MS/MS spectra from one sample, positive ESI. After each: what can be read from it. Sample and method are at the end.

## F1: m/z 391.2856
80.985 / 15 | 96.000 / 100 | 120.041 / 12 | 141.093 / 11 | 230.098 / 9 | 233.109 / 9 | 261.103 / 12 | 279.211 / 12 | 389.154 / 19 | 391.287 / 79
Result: Tentative composition C24H39O4+. Retention 250 s.

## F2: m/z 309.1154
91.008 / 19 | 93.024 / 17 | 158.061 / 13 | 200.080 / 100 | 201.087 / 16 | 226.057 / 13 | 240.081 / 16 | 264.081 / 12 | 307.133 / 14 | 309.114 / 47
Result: Tentative composition C19H17O4+. This scan alone may not settle the call. Some main peaks are unassigned, so the spectrum may be mixed. Retention 251 s.

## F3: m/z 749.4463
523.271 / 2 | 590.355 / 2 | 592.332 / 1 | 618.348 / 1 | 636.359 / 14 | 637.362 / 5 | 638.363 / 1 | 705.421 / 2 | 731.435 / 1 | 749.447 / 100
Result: No formula scored well. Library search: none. Retention 261 s.

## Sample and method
Mass spectrometer: impact HD
Run type: medium control
Time: day 2
Extract: 50% methanol in water
Material: ground coffee culture extract
Title: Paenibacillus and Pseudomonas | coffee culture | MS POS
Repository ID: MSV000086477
